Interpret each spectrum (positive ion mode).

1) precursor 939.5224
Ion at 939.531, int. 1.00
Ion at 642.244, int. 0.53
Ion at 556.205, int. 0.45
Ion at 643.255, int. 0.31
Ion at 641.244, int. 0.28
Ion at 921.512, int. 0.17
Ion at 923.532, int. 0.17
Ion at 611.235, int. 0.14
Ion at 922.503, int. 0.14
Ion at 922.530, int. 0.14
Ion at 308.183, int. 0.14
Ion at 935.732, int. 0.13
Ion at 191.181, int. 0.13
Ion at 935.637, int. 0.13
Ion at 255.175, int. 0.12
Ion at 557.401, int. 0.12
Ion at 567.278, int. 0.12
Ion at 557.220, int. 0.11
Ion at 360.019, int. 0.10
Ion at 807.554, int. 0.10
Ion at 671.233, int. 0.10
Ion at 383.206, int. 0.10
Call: Mass differences fit H2O to 921.512. No confident formula. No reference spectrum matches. Eluted at 10.0 min.

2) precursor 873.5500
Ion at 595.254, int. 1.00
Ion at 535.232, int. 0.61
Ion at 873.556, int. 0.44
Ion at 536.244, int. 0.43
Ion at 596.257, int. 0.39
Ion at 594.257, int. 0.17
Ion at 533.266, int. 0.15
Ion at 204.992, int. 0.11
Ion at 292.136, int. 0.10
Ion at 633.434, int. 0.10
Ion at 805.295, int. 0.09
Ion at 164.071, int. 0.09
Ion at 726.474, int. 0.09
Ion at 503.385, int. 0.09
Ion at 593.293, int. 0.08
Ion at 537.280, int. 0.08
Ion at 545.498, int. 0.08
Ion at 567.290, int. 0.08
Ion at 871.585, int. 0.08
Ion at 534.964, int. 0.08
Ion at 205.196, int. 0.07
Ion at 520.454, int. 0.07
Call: Ion formula probably C54H73N4O6+. Eluted at 11.3 min.
Ranked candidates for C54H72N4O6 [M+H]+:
CCC1=C(C)c2cc3[nH]c(cc4nc(c5c6[nH]c(cc1n2)c(C)c6C(=O)C5C(=O)OC)C(CCC(=O)OCC=C(C)CCCC(C)CCCC(C)CCCC(C)C)C4C)c(C)c3C=O: 0.20
CCC1=C(C)c2cc3nc(cc4[nH]c(c5c6[nH]c(cc1n2)c(C)c6C(O)=C5C(=O)OC)C(CCC(=O)OCC=C(C)CCCC(C)CCCC(C)CCCC(C)C)C4C)C(C)=C3C=O: 0.04
CCC1=C(C)c2cc3[nH]c(cc4nc(c5c6[nH]c(cc1n2)c(C)c6C(O)=C5C(=O)OC)C(CCC(=O)OCC=C(C)CCCC(C)CCCC(C)CCCC(C)C)C4C)c(C)c3C=O: 0.04
not listed: 0.72
Fragment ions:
164.071: C9H10NO2+
205.196: C15H25+
535.232: C32H31N4O4+
536.244: C34H34NO5+
537.280: C39H37O2+
567.290: C40H39O3+
593.293: C38H41O6+
594.257: C35H36N3O6+
595.254: C34H35N4O6+
873.556: C54H73N4O6+ precursor

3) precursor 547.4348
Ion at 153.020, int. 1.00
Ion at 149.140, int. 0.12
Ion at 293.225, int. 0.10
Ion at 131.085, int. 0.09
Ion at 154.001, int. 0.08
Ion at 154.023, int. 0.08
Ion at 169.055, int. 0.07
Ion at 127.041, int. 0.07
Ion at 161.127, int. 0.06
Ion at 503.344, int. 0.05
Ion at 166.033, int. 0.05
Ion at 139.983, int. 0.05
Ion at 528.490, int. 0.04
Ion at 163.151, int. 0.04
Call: Ion formula probably C34H59O5+. Eluted at 10.2 min.

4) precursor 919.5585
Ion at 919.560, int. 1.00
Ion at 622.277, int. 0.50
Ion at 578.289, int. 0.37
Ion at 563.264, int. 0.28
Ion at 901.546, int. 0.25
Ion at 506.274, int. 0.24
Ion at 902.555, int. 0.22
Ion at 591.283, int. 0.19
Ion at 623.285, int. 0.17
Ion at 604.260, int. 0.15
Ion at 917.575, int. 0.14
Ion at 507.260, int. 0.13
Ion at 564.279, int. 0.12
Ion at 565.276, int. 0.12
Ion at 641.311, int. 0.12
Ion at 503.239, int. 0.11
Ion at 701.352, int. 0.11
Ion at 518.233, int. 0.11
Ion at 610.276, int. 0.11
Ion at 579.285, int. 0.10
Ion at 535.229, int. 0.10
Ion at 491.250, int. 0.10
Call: Mass differences fit H2O to 901.546. No confident formula. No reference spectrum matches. Eluted at 10.6 min.

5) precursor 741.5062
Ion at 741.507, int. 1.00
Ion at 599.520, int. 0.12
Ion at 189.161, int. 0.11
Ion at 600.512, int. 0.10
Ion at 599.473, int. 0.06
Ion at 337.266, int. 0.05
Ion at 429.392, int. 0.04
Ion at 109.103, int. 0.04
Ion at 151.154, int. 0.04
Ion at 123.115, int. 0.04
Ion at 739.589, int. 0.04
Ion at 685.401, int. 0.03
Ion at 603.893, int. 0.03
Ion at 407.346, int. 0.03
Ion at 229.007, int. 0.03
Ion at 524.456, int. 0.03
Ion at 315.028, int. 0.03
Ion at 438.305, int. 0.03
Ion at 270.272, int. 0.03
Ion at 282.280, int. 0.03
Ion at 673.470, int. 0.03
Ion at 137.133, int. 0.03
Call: By mass alone: 137.133 C10H17+. No confident formula. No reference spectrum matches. Eluted at 10.5 min.

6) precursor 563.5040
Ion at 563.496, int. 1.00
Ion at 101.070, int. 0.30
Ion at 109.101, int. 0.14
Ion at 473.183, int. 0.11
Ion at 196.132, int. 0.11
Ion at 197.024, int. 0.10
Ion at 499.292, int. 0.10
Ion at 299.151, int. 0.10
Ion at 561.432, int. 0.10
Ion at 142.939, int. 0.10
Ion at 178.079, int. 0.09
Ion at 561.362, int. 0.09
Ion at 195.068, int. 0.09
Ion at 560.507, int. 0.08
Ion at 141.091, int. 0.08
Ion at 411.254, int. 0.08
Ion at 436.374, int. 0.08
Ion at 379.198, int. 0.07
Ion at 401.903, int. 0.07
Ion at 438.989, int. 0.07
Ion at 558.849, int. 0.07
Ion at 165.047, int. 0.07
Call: By mass alone: 109.101 C8H13+, 101.070 C4H9N2O+. No confident formula. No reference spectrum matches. Eluted at 10.2 min.

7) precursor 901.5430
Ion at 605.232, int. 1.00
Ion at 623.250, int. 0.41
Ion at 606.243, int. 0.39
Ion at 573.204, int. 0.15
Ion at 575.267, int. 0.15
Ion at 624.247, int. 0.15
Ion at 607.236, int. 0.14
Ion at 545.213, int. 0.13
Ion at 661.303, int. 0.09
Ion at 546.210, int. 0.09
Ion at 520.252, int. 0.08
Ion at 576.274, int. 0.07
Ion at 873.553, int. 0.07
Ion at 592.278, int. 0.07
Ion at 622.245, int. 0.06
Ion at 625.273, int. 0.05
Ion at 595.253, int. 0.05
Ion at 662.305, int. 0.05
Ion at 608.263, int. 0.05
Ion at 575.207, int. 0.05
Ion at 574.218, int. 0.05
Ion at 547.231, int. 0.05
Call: Ion C55H73N4O7+, likely [M+H]+ of C55H72N4O7; structure open. Likely class: Tetrapyrroles and derivatives. Eluted at 11.2 min.
Ranked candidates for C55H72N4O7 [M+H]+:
C=Cc1c(C)c2cc3nc(c4c5[nH]c(cc6nc(cc1[nH]2)C(C=O)=C6CC)c(C)c5C(=O)C4(O)C(=O)OC)C(CCC(=O)OCC=C(C)CCCC(C)CCCC(C)CCCC(C)C)C3C: 0.27
C=CC1=C(C)C2=NC1=CC1=NC(=CC3=NC4=C(C5=NC(=C2)C(C)C5CCC(=O)OCC=C(C)CCCC(C)CCCC(C)CCCC(C)C)C2(C(=O)OC)OOC2(O)C4=C3C)C(CC)=C1C: 0.04
not listed: 0.69
Fragment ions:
573.204: C35H29N2O6+
574.218: C36H32NO6+
575.267: C35H35N4O4+
592.278: C36H38N3O5+
595.253: C34H35N4O6+
605.232: C36H33N2O7+
608.263: C37H38NO7+
623.250: C35H35N4O7+
661.303: C39H41N4O6+
662.305: C41H44NO7+
873.553: C54H73N4O6+ (loss of CO)

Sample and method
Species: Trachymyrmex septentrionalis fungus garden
Instrument: maXis
Preparation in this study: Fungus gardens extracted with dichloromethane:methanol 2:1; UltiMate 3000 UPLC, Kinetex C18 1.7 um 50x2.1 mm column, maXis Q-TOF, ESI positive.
Latitude and longitude as deposited: 35.88 N, 78.76 W
Material: fungus garden
Method: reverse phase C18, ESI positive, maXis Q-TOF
Extract: dichloromethane-methanol 2:1
Project: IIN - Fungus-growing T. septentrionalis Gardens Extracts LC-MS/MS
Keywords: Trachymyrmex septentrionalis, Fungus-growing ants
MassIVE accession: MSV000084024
